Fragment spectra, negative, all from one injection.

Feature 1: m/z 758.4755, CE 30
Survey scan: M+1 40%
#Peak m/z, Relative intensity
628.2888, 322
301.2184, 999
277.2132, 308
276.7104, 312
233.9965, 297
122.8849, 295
Tentatively the lipid PE 38:8 (C43H70NO8P, [M-H]-). Confidence 0.55. Observed at 7.6 min.

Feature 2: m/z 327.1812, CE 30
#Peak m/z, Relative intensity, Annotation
322.2854, 394, 
174.9442, 389, 
59.0139, 999, C2H3O2-
Best ion formula, uncertain: C17H27O6-. Confidence 0.76. The spectrum may be mixed. Observed at 7.6 min.

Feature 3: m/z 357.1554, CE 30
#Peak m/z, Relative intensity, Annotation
308.1354, 234, 
176.9763, 273, 
113.9128, 241, 
87.0088, 703, C3H3O3-
59.0138, 999, C2H3O2-
Best ion formula, uncertain: C17H25O8-. Confidence 0.85. The spectrum may be mixed. Observed at 7.6 min.

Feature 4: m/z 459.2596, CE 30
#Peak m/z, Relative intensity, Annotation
362.0217, 254, 
279.2531, 241, 
185.9865, 249, 
113.0608, 285, C6H9O2-
59.0138, 999, C2H3O2-
Best ion formula, uncertain: C23H39O9-. Confidence 0.69. The spectrum may be mixed. Observed at 7.6 min.

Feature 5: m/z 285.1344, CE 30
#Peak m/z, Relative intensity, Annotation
252.2675, 360, 
222.7866, 458, 
87.0089, 426, C3H3O3-
82.0826, 415, 
59.0139, 999, C2H3O2-
Best ion formula, uncertain: C14H21O6-. Confidence 0.64. The spectrum may be mixed. Observed at 7.6 min.

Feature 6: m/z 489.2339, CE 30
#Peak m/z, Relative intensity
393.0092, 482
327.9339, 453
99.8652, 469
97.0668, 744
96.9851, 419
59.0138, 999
Best ion formula, uncertain: C23H37O11-. Another ion of the same compound would help confirm this. The spectrum may be mixed. Observed at 7.6 min.

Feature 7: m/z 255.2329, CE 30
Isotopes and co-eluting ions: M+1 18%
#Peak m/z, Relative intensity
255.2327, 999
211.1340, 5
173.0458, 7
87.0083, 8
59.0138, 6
Best ion formula, uncertain: C16H31O2-. May be an in-source fragment. Observed at 7.6 min.

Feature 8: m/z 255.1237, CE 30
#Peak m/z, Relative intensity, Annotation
255.1255, 704, C13H19O5- precursor
87.0089, 999, C3H3O3-
81.0721, 627, 
Composition C13H19O5-; not identified further. A better scan would help confirm this. Confidence 0.97. The spectrum may be mixed. Observed at 7.6 min.

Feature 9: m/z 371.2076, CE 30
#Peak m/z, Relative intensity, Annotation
371.2083, 291, C19H31O7- precursor
345.1080, 228, 
97.0655, 235, C6H9O-
87.0088, 359, C3H3O3-
59.0140, 999, C2H3O2-
54.0304, 218, 
Best ion formula, uncertain: C19H31O7-. Confidence 0.88. The spectrum may be mixed. Observed at 7.6 min.

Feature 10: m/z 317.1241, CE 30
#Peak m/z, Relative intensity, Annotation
299.1524, 165, 
294.6868, 155, 
257.1416, 154, 
235.9758, 178, 
143.0717, 237, C7H11O3-
99.0450, 680, C5H7O2-
87.0456, 173, C4H7O2-
87.0088, 286, C3H3O3-
59.0139, 999, C2H3O2-
57.0347, 188, C3H5O-
Best ion formula, uncertain: C14H21O8-. Confidence 0.57. The spectrum may be mixed. Observed at 7.6 min.

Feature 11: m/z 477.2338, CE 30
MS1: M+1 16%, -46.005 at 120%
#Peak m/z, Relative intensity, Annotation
375.8598, 211, 
142.9865, 222, 
113.0616, 342, C6H9O2-
99.0448, 425, C5H7O2-
97.0658, 256, C6H9O-
59.0138, 999, C2H3O2-
Best ion formula, uncertain: C22H37O11-. Confidence 0.62. Observed at 7.6 min.

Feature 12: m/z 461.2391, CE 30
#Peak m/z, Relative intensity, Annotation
113.0607, 353, C6H9O2-
100.9458, 142, 
99.0453, 166, C5H7O2-
97.0657, 179, C6H9O-
87.0082, 195, C3H3O3-
59.0138, 999, C2H3O2-
57.0346, 228, C3H5O-
Best ion formula, uncertain: C22H37O10-. Confidence 0.71. The spectrum may be mixed. Observed at 7.6 min.

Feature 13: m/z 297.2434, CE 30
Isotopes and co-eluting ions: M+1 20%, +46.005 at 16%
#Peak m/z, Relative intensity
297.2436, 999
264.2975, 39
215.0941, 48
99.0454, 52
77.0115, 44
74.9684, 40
Best ion formula, uncertain: C18H33O3-. Observed at 7.6 min.

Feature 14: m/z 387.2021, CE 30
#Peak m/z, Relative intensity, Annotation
387.2023, 479, C19H31O8- precursor
141.0173, 320, 
127.0861, 169, 
87.0089, 220, C3H3O3-
59.0138, 999, C2H3O2-
57.0347, 178, C3H5O-
52.0586, 158, 
Best ion formula, uncertain: C19H31O8-. Confidence 0.57. The spectrum may be mixed. Observed at 7.6 min.

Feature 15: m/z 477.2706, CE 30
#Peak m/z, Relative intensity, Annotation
131.1675, 245, 
97.0662, 259, C6H9O-
59.0140, 999, C2H3O2-
51.9064, 237, 
Best ion formula, uncertain: C23H41O10-. Another ion of the same compound would help confirm this. Confidence 0.83. The spectrum may be mixed. Observed at 7.6 min.

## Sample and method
Sample origin: Caenorhabditis elegans
MS platform: Thermo Orbitrap ID-X Tribrid
Material: whole worms (day 1 adults)
Genotype: osm-8(dr170) mutant
Method: negative mode lipidomics, C18
Medium: NGM plates with OP50, 51 mM NaCl
Time: day 1 adult
This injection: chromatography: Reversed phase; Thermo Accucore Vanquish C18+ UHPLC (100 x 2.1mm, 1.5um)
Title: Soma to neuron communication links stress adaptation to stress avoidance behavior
